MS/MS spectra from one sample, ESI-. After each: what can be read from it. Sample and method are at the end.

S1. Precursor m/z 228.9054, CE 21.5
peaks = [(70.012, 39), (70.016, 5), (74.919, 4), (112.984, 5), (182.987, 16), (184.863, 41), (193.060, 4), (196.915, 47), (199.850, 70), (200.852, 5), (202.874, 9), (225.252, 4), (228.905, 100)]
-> Likely inorganic or metal-containing ion. Confidence 0.80. The spectrum may be mixed. Retention time: 39.0 min.

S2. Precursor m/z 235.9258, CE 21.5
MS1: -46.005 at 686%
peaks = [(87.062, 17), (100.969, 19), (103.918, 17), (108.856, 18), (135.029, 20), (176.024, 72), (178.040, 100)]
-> Likely inorganic or metal-containing ion. A better scan would help confirm this. Confidence 0.78. Retention time: 39.0 min.

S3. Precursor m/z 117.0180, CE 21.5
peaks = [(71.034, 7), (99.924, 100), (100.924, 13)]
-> Likely inorganic or metal-containing ion. Confidence 0.80. The spectrum may be mixed. Retention time: 39.0 min.

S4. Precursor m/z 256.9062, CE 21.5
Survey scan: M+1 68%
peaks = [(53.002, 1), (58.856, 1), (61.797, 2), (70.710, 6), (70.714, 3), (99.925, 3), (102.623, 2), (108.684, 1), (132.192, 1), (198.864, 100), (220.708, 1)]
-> Likely inorganic or metal-containing ion. A better scan would help confirm this. Confidence 0.78. Retention time: 39.0 min.

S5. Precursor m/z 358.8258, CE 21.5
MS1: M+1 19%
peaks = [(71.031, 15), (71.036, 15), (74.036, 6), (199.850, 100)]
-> Likely inorganic or metal-containing ion. A better scan would help confirm this. Confidence 0.78. Retention time: 39.1 min.

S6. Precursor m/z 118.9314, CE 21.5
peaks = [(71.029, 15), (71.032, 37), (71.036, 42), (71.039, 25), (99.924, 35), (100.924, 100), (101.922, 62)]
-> Likely inorganic or metal-containing ion. Confidence 0.80. The spectrum may be mixed. Retention time: 39.1 min.

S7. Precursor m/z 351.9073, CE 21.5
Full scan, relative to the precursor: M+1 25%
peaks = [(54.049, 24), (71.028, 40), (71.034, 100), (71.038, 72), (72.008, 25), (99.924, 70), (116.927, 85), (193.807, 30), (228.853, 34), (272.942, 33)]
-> Likely inorganic or metal-containing ion. A better scan would help confirm this. Confidence 0.78. Retention time: 39.1 min.

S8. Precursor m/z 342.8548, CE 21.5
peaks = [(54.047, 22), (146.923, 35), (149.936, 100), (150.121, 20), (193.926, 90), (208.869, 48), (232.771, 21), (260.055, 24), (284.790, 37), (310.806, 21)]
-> Likely inorganic or metal-containing ion. A better scan would help confirm this. Confidence 0.78. Retention time: 39.1 min.

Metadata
Organism: Solanum lycopersicum
MS platform: Thermo Q Exactive Plus Orbitrap
Extract: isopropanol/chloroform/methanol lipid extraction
Strain: Moneymaker
Material: roots
Method: C30 reversed phase, negative mode
Treatment: control (no waterlogging)
Project: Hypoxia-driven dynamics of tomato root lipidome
